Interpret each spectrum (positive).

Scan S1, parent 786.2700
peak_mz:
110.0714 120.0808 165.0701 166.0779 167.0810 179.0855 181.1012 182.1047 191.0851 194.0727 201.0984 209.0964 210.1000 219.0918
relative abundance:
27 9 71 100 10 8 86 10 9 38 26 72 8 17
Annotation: Low-mass fragments fit 120.0808 C8H10N+, 110.0714 C5H8N3+. Possible markers: 110.0714 (histidine immonium). Formula: undetermined. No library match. Observed at 706 s.

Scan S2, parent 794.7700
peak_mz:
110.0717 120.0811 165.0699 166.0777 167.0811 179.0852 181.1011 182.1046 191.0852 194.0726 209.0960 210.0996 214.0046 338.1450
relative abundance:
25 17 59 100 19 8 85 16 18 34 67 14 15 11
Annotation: Low-mass fragments fit 120.0811 C8H10N+, 110.0717 C5H8N3+. Possible markers: 120.0811 (phenylalanine immonium), 110.0717 (histidine immonium). Formula: undetermined. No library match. Observed at 707 s.

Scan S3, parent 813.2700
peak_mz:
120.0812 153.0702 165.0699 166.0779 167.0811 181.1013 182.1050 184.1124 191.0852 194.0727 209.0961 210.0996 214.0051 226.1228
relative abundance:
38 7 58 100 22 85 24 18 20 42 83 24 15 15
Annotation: Low-mass fragments fit 120.0812 C8H10N+. Possible markers: 120.0812 (phenylalanine immonium). Formula: undetermined. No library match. Observed at 708 s.

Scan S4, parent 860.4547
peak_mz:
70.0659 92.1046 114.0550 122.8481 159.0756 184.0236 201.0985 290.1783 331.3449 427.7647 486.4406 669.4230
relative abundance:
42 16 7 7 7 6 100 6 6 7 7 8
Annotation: Low-mass fragments fit 114.0550 C5H8NO2+, 70.0659 C4H8N+. Possible markers: 70.0659 (proline immonium). Formula: undetermined. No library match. Observed at 728 s.

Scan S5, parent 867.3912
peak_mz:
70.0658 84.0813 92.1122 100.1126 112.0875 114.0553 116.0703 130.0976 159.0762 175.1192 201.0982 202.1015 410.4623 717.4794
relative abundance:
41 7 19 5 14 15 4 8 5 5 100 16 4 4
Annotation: Low-mass fragments fit 130.0976 C5H12N3O+, 114.0553 C5H8NO2+, 112.0875 C5H10N3+, 84.0813 C5H10N+, 70.0658 C4H8N+. Possible markers: 70.0658 (proline immonium). Formula: undetermined. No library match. Observed at 730 s.

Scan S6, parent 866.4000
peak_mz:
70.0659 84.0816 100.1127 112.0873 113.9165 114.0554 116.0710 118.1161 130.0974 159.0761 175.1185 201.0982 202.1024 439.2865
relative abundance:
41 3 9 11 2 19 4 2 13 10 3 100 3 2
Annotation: Low-mass fragments fit 130.0974 C5H12N3O+, 114.0554 C5H8NO2+, 112.0873 C5H10N3+, 100.1127 C6H14N+, 70.0659 C4H8N+. Possible markers: 70.0659 (proline immonium). Formula: undetermined. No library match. Observed at 730 s.

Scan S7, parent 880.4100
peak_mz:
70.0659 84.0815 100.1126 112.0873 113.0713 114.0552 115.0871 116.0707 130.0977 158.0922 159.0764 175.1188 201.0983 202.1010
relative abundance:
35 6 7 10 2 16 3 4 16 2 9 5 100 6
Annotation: Low-mass fragments fit 159.0764 C6H11N2O3+, 130.0977 C5H12N3O+, 114.0552 C5H8NO2+, 112.0873 C5H10N3+, 100.1126 C6H14N+, 84.0815 C5H10N+, 70.0659 C4H8N+. Possible markers: 70.0659 (proline immonium). Formula: undetermined. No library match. Observed at 733 s.

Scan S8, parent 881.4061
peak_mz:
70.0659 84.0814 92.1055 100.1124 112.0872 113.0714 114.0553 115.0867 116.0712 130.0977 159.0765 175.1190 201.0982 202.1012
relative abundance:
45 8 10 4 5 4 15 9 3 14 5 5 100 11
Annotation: Low-mass fragments fit 130.0977 C5H12N3O+, 115.0867 C5H11N2O+, 114.0553 C5H8NO2+, 112.0872 C5H10N3+, 84.0814 C5H10N+, 70.0659 C4H8N+. Possible markers: 70.0659 (proline immonium). Formula: undetermined. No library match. Observed at 733 s.

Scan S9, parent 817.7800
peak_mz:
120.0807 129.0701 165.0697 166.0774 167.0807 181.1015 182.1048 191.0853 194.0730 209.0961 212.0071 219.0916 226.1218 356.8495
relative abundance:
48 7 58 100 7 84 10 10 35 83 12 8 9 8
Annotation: Low-mass fragments fit 129.0701 C10H9+, 120.0807 C8H10N+. Possible markers: 120.0807 (phenylalanine immonium). Formula: undetermined. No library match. Observed at 739 s.

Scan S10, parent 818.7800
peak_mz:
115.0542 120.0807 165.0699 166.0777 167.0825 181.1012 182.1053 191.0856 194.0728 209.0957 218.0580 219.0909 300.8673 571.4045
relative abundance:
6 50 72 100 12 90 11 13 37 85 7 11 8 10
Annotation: Low-mass fragments fit 120.0807 C8H10N+, 115.0542 C9H7+. Possible markers: 120.0807 (phenylalanine immonium). Formula: undetermined. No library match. Observed at 740 s.

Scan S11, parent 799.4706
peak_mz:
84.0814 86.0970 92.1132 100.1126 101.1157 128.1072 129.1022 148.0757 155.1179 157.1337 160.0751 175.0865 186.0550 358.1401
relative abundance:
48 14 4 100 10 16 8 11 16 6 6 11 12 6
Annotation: Tentative composition C40H63N8O9+. Observed at 796 s.
Assigned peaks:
  m/z 186.0550 C11H8NO2+
  m/z 175.0865 C10H11N2O+
  m/z 157.1337 C8H17N2O+
  m/z 155.1179 C8H15N2O+
  m/z 148.0757 C9H10NO+
  m/z 129.1022 C6H13N2O+
  m/z 128.1072 C7H14NO+
  m/z 100.1126 C6H14N+
  m/z 86.0970 C5H12N+
  m/z 84.0814 C5H10N+

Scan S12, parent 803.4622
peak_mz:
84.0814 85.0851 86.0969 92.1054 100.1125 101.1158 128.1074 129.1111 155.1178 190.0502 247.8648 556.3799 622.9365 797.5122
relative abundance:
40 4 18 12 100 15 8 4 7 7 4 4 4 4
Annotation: Low-mass fragments fit 128.1074 C7H14NO+, 100.1125 C6H14N+, 86.0969 C5H12N+, 84.0814 C5H10N+. Possible markers: 86.0969 (leucine or isoleucine immonium), 84.0814 (lysine or pipecolate immonium). Formula: undetermined. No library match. Observed at 798 s.

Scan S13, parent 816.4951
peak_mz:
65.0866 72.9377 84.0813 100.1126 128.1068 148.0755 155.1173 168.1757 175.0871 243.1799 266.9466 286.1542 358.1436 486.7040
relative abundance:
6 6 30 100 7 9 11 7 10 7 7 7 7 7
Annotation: Low-mass fragments fit 168.1757 C11H22N+, 100.1126 C6H14N+, 84.0813 C5H10N+. Possible markers: 84.0813 (lysine or pipecolate immonium). Formula: undetermined. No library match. Observed at 798 s.

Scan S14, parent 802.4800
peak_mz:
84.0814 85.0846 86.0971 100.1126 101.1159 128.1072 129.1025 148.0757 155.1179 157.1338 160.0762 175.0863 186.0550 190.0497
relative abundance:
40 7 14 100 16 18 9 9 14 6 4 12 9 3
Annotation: Low-mass fragments fit 100.1126 C6H14N+, 86.0971 C5H12N+, 84.0814 C5H10N+. Possible markers: 84.0814 (lysine or pipecolate immonium). Formula: undetermined. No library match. Observed at 798 s.

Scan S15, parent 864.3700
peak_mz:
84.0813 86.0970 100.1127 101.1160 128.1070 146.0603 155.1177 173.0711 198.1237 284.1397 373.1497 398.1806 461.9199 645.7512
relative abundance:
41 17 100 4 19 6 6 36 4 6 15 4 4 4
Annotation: Low-mass fragments fit 100.1127 C6H14N+, 86.0970 C5H12N+, 84.0813 C5H10N+. Possible markers: 86.0970 (leucine or isoleucine immonium), 84.0813 (lysine or pipecolate immonium). Formula: undetermined. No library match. Observed at 800 s.

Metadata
Source: Theonella swinhoei
Mass spectrometer: Q Exactive
Preparation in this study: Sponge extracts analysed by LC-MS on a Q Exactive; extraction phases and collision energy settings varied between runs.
Material: sponge tissue
Title: Theonella swinhoei (white chemotype)
